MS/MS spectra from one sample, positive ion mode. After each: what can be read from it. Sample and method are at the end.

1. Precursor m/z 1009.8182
• 603.5337 → 95
• 605.5441 → 24 (C37H74NaO4+)
• 629.5513 → 70
• 655.5660 → 57
• 681.5800 → 113
• 709.6013 → 30
• 710.6079 → 26
• 963.8390 → 31
• 992.8635 → 40
• 1009.8184 → 999 (precursor)
Assignment: Ion formula probably C65H110NaO6+. RT 647 s.

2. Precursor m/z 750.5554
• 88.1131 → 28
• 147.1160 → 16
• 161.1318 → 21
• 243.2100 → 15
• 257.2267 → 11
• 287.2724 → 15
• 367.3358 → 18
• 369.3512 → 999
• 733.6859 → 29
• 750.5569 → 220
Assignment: Tentative formulas, best first: C43H76NO9+ (score 0.11, explains 93%). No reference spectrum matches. RT 697 s.

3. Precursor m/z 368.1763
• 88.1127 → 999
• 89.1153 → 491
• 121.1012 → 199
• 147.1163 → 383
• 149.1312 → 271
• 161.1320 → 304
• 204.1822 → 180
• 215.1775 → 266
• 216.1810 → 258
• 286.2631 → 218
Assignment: Fragments with one fitting formula: 161.1320 C12H17+, 147.1163 C11H15+, 121.1012 C9H13+, 88.1127 C5H14N+. No formula scored well. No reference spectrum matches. RT 718 s.

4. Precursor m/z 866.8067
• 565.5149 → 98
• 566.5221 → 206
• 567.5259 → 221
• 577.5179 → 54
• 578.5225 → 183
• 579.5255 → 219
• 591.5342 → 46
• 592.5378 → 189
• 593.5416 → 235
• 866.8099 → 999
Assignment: Ion formula probably C54H106NO6+. The selected precursor is its M+2 isotope peak. RT 640 s.

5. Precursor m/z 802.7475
• 161.1322 → 23
• 184.0704 → 27
• 207.2194 → 15
• 233.2290 → 17
• 243.2085 → 13
• 369.3515 → 999 (C27H45+)
• 743.4526 → 28
• 749.4666 → 17
• 785.7224 → 41 (C55H93O2+ (loss of NH3))
• 802.7411 → 706 (precursor)
Assignment: A weak lead: CE 28:4, C55H92O2, [M+NH4]+. RT 705 s.

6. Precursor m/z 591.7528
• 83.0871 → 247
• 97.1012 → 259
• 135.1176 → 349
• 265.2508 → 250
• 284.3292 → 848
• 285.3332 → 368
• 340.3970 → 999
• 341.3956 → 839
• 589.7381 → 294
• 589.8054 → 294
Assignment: Fragments with one fitting formula: 135.1176 C10H15+, 97.1012 C7H13+. No formula scored well. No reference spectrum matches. RT 668 s.

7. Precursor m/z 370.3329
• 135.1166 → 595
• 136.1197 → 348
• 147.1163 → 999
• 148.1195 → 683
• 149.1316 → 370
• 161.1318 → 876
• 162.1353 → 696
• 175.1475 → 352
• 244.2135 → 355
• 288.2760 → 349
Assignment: Fragments with one fitting formula: 147.1163 C11H15+, 135.1166 C10H15+. No formula scored well. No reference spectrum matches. RT 658 s.

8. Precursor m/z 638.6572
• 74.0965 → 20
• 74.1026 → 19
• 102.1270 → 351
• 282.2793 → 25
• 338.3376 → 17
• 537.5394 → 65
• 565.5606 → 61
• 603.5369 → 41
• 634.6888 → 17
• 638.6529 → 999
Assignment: Fragments with one fitting formula: 102.1270 C6H16N+, 74.0965 C4H12N+. Tentative formulas, best first: C45H84N+ (score 0.50, explains 47%). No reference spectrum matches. RT 646 s.

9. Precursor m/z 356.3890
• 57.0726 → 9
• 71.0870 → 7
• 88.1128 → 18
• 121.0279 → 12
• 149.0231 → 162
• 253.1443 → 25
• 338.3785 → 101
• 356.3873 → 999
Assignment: Ion formula probably C23H50NO+. RT 665 s.

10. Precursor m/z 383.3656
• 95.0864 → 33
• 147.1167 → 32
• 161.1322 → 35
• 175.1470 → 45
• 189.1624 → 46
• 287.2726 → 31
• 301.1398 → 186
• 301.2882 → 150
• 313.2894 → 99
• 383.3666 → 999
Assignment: Fragments with one fitting formula: 161.1322 C12H17+, 147.1167 C11H15+, 95.0864 C7H11+. No formula scored well. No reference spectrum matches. RT 729 s.

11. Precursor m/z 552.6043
• 338.3780 → 37
• 356.3886 → 999 (C23H50NO+)
• 552.6064 → 317 (precursor)
Assignment: Ion formula C37H78NO+; adduct and structure open. This scan alone may not settle the call. RT 663 s.

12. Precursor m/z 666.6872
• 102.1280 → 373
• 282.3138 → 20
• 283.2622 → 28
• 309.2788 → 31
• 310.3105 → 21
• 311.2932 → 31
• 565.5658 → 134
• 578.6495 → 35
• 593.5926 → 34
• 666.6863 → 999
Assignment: Fragments with one fitting formula: 102.1280 C6H16N+. Tentative formulas, best first: C47H88N+ (score 0.27, explains 41%). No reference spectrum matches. RT 744 s.

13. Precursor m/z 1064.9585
• 653.5479 → 16 (C43H73O4+)
• 681.5794 → 47 (C45H77O4+)
• 687.6295 → 103 (C45H83O4+)
• 713.6472 → 16 (C47H85O4+)
• 715.6617 → 19 (C47H87O4+)
• 741.6804 → 17 (C49H89O4+)
• 765.6767 → 51 (C51H89O4+)
• 1043.8973 → 111
• 1047.9315 → 99 (C69H123O6+ (loss of NH3))
• 1064.9595 → 999 (precursor)
Assignment: Ion formula probably C69H126NO6+. Class: Glycerolipids. RT 687 s.

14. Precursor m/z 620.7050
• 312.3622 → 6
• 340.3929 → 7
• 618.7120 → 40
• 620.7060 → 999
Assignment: Ion formula probably C43H90N+. RT 689 s.

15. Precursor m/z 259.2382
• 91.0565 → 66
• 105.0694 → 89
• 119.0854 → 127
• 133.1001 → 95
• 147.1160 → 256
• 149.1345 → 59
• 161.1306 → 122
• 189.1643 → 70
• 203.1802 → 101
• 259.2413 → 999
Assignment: No formula scored well. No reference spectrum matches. RT 658 s.

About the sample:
Organism or sample type: Homo sapiens
Material: cells
Strain: Huh7 Lok cell line
Genotype: empty vector
Medium: delipidated serum DMEM
Time: 24 h
Dose: 200 uM
Method: QTOF positive mode
Treatment: oleic acid
Title: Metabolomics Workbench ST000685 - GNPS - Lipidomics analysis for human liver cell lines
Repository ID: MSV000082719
